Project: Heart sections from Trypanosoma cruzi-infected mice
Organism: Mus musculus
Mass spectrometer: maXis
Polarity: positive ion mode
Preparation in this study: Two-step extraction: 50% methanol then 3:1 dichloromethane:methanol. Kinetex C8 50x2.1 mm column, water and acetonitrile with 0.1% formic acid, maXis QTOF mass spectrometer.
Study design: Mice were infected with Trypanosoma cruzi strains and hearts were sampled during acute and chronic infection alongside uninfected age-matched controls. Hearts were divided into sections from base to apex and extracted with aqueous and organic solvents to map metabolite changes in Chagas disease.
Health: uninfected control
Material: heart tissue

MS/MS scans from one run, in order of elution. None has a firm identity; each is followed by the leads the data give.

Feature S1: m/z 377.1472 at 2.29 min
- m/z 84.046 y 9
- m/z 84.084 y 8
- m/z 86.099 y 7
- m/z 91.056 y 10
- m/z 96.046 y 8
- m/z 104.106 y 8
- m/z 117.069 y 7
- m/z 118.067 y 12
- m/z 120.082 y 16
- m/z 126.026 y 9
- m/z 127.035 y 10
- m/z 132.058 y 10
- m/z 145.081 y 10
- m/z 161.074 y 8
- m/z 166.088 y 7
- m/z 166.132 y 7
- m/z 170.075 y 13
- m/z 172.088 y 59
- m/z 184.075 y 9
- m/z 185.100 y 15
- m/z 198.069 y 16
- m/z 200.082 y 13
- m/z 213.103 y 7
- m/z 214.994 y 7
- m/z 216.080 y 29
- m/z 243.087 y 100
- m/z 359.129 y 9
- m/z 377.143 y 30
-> Peaks explained: 200.082 C11H10N3O+, 172.088 C10H10N3+, 120.082 C8H10N+. [M+H]+ of C17H20N4O6; best candidate, uncertain: Riboflavin, Cc1cc2nc3c(=O)[nH]c(=O)nc-3n(CC(O)C(O)C(O)CO)c2cc1C. Likely class: Pteridines and derivatives.
Chance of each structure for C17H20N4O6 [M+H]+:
  Riboflavin, Cc1cc2nc3c(=O)[nH]c(=O)nc-3n(CC(O)C(O)C(O)CO)c2cc1C: 69%
  Cc1cc2nc(-c3nnco3)c(=O)n(CC(O)C(O)C(O)CO)c2cc1C: 6%
  Cc1cc2nc3[nH]c(=O)n(CC(O)C(O)C(O)CO)c(=O)c3nc2cc1C: 6%
  not listed: 19%

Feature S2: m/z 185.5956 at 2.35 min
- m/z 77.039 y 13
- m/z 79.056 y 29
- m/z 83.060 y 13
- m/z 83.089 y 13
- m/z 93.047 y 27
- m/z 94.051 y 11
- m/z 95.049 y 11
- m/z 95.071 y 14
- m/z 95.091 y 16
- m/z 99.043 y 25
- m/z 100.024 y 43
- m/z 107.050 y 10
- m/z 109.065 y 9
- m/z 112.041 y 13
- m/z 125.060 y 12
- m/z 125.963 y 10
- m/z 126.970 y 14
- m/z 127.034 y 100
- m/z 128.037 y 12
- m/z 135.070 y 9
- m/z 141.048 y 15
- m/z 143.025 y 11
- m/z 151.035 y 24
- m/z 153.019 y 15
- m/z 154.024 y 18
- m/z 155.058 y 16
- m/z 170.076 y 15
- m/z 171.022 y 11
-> Unassigned.

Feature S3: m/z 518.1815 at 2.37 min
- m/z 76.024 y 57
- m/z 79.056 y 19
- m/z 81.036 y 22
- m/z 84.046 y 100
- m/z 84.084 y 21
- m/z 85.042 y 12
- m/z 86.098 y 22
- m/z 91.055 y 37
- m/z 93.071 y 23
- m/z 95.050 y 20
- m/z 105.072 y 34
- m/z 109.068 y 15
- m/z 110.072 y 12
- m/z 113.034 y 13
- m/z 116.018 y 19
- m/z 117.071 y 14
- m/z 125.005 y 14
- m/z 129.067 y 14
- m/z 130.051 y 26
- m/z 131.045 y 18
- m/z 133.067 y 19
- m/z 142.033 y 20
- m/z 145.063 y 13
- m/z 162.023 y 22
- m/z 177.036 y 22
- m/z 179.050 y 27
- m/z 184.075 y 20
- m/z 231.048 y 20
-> Likely formula C21H31N3O10S ([M+H]+, ion C21H32N3O10S+). Likely class: Carboxylic acids and derivatives.

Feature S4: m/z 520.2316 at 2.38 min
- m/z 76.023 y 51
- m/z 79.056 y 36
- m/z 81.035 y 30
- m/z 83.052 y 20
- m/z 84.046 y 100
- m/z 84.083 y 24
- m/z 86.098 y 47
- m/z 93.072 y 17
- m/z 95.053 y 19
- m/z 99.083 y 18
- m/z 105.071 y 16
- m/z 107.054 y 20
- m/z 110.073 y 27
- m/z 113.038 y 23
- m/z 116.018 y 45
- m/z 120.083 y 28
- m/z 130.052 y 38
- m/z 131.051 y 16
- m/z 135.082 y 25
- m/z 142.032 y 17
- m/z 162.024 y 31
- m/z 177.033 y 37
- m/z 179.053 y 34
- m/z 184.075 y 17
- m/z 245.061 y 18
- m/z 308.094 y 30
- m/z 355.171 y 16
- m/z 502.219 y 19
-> Precursor loses H2O to 502.219. Best ion formula, uncertain: C22H38N3O9S+. Another ion of the same compound would help confirm this.

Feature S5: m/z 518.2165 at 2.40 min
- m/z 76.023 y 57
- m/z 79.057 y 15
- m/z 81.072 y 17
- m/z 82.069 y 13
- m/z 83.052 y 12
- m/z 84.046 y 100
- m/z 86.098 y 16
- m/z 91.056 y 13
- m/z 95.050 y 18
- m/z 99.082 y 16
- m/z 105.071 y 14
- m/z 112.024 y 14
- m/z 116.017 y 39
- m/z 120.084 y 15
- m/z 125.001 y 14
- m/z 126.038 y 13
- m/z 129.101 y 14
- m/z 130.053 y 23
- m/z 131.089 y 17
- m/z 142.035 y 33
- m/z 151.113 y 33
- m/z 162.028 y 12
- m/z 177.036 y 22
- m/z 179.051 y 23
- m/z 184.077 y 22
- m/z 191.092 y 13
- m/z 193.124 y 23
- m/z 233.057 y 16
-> Fragments with one fitting formula: 86.098 C5H12N+, 84.046 C4H6NO+, 81.072 C6H9+.

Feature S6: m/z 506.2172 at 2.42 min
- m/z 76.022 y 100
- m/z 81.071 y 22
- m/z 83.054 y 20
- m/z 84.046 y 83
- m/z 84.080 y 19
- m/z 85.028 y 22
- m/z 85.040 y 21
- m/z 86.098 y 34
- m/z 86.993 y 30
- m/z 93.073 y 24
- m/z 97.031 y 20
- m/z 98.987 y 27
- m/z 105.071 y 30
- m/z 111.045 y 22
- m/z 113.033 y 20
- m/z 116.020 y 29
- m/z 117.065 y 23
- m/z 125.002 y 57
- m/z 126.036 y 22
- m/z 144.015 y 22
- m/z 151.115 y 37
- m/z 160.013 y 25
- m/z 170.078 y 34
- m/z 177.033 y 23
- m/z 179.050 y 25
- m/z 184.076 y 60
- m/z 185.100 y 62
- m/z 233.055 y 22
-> Fragments with one fitting formula: 117.065 C4H9N2O2+, 86.098 C5H12N+, 84.046 C4H6NO+.

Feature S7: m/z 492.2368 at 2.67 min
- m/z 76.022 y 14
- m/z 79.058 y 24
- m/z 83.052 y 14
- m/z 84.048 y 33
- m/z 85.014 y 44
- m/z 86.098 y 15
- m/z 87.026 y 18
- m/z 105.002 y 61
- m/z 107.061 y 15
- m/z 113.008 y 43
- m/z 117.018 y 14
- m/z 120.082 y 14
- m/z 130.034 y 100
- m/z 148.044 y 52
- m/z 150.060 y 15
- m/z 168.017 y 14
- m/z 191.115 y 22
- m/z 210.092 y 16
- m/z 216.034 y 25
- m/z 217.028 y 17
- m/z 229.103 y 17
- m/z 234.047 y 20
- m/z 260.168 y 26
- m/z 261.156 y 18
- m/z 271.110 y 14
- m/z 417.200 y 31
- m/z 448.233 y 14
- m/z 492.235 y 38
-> Best ion formula, uncertain: C21H38N3O8S+. This scan alone may not settle the call.

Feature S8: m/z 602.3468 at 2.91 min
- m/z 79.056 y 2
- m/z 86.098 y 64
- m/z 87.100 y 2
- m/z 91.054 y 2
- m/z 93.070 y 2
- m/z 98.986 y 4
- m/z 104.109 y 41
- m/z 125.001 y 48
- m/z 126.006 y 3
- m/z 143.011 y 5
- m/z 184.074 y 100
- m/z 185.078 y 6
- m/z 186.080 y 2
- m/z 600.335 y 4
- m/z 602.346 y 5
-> Probably PC 22:4;O, C30H52NO9P, as [M+H]+.

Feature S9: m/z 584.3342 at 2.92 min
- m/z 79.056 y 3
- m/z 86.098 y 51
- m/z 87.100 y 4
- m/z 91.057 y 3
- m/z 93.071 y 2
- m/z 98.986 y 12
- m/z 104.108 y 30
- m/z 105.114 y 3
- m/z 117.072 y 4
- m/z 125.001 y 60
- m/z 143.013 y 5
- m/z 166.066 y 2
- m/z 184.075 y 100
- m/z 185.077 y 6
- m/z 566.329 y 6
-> Assigned ions: 184.075 C5H15NO4P+, 125.001 C2H6O4P+, 104.108 C5H14NO+, 86.098 C5H12N+. A weak lead: LPC 22:6;O, C30H50NO8P, [M+H]+.

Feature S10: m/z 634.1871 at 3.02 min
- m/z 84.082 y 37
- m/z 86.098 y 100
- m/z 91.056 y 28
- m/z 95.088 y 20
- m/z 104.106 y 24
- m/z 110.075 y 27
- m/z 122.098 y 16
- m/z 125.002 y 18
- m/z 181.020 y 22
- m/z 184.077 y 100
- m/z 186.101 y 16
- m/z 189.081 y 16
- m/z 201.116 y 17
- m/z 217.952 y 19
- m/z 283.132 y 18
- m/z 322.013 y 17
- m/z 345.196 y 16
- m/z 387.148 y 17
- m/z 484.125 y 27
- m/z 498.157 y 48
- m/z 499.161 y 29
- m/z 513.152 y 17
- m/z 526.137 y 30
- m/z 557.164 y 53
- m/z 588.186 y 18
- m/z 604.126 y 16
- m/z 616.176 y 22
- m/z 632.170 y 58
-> Precursor loses H2O to 616.176, CH2O2 to 588.186. Tentative formulas, best first: C33H33NO10P+ (100% of fragment height). The first would be C33H32NO10P as [M+H]+. If C33H33NO10P+: fragment formulas: 557.164 C28H30O10P+, 526.137 C33H20NO6+, 104.106 C5H14NO+, 91.056 C7H7+, 86.098 C5H12N+, 84.082 C5H10N+.

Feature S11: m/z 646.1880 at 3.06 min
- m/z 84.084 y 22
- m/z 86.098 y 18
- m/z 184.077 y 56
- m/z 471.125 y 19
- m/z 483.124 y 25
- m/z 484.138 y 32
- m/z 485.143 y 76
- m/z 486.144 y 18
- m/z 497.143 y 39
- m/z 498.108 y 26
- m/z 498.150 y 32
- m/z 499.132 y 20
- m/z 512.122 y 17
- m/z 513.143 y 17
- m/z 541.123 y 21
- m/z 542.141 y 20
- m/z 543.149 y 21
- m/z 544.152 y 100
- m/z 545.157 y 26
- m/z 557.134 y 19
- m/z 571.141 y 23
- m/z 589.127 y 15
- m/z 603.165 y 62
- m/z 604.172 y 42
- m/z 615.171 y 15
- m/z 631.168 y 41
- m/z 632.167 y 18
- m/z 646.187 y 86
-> Precursor loses C6H10O5 to 484.138. Fragments with one fitting formula: 86.098 C5H12N+.

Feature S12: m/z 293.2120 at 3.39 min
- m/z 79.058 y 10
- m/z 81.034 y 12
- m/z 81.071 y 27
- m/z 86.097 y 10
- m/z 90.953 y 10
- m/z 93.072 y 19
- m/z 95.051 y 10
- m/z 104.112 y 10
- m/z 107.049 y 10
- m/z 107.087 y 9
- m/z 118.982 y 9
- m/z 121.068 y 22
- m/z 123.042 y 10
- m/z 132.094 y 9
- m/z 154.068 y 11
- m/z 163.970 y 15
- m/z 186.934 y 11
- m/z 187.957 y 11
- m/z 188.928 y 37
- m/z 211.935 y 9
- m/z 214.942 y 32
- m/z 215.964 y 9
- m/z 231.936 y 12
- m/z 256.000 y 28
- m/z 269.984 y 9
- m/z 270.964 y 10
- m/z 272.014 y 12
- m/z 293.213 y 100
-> Fragments with one fitting formula: 93.072 C7H9+, 86.097 C5H12N+, 81.071 C6H9+.

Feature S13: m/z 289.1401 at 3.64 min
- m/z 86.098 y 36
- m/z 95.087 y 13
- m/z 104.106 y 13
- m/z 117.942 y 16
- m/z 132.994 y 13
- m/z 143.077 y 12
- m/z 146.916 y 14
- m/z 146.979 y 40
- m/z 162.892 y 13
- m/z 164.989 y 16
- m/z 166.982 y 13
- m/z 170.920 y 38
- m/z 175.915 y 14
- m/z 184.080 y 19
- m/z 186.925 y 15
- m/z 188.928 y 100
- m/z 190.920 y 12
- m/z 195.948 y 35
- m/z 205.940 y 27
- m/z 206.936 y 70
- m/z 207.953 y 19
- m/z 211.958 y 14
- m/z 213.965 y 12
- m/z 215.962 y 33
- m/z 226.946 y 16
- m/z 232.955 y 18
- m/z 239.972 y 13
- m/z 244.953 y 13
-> Fragments with one fitting formula: 104.106 C5H14NO+, 95.087 C7H11+, 86.098 C5H12N+.

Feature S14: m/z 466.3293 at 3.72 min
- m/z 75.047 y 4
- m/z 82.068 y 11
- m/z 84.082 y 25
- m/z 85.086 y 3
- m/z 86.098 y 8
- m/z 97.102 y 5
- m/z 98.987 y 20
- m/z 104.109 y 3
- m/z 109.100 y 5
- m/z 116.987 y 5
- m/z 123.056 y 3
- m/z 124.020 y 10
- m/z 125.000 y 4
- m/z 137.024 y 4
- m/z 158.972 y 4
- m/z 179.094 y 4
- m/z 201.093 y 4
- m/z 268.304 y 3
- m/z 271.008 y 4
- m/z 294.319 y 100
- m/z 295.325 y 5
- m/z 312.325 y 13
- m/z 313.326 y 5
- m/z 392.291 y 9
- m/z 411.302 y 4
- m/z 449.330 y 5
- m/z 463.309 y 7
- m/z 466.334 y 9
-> Main product ions: 312.325 C20H42NO+, 294.319 C20H40N+, 84.082 C5H10N+. Probably LPE O-18:1, C23H48NO6P, as [M+H]+.

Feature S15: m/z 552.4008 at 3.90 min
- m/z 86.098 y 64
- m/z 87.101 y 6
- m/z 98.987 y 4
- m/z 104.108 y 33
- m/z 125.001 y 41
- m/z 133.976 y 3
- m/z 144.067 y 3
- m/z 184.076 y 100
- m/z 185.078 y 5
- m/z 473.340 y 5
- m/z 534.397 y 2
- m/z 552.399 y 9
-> Peaks explained: 125.001 C2H6O4P+, 86.098 C5H12N+. Likely formula C28H58NO7P ([M+H]+, ion C28H59NO7P+).

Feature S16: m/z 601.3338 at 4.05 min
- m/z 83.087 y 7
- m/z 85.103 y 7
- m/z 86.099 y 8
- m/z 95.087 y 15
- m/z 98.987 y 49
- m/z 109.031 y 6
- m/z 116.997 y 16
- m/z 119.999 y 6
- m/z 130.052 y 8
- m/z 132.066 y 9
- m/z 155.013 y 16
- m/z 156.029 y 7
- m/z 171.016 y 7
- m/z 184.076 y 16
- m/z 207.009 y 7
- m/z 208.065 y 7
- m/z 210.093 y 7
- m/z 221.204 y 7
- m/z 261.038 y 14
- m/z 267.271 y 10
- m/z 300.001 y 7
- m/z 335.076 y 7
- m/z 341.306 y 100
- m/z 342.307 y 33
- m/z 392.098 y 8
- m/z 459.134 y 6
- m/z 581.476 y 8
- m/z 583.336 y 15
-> Fragments: 341.306 C21H41O3+, 98.987 H4O4P+. A weak lead: LPI 18:0, C27H53O12P, [M+H]+.

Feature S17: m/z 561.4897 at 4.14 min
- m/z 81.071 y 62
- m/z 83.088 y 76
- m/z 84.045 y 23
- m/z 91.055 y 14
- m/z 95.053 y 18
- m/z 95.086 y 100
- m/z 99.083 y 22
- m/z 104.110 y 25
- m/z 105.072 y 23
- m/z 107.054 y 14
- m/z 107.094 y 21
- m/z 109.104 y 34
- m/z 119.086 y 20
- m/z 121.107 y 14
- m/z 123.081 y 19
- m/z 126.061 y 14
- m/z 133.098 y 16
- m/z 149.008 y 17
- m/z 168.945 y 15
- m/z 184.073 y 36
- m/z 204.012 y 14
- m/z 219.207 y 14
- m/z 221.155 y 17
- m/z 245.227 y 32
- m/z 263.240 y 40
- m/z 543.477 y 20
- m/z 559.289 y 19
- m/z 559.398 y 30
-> Precursor loses H2O to 543.477. Fragments with one fitting formula: 109.104 C8H13+, 83.088 C6H11+, 81.071 C6H9+. Tentative formulas, best first: C31H65N2O6+ (83% of fragment height).

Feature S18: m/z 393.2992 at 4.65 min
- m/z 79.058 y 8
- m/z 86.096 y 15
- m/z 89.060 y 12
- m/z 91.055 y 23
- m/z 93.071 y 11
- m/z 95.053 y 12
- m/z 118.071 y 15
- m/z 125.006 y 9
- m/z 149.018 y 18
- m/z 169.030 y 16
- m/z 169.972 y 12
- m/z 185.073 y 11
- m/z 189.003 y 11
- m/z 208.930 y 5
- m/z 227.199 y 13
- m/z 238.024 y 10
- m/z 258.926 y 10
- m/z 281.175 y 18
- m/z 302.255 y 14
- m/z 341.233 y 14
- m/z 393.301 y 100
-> Fragments with one fitting formula: 93.071 C7H9+, 89.060 C4H9O2+, 86.096 C5H12N+.

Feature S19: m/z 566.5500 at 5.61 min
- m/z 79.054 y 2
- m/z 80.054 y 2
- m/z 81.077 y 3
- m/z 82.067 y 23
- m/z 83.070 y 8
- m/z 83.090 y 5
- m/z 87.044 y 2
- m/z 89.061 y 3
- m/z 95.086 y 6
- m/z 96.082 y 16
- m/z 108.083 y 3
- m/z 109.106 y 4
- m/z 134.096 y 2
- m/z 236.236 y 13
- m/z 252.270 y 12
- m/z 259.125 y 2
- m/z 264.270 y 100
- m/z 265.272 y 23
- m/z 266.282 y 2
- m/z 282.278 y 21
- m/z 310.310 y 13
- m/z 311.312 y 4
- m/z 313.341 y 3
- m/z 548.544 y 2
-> Probably Cer 36:1;O2, C36H71NO3, as [M+H]+.

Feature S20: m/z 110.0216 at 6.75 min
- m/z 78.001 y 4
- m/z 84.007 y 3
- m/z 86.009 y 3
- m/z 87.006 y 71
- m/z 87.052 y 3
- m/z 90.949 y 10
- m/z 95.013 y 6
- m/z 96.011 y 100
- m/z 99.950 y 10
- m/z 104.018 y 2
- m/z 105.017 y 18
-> Probably not a sample metabolite as such: magnesium adduct ion, MgC2H4N3O+. This scan alone may not settle the call.

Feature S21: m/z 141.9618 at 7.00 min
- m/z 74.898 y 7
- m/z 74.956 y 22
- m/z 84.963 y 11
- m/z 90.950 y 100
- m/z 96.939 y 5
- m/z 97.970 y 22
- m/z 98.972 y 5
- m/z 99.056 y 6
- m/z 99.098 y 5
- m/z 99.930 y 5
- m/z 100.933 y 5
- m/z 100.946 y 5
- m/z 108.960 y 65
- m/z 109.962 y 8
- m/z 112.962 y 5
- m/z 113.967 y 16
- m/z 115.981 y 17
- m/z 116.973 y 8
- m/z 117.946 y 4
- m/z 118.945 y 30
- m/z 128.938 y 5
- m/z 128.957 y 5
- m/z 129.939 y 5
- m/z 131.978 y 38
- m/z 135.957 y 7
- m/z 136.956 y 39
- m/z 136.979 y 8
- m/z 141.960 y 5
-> Reads as inorganic or metal-containing ion.
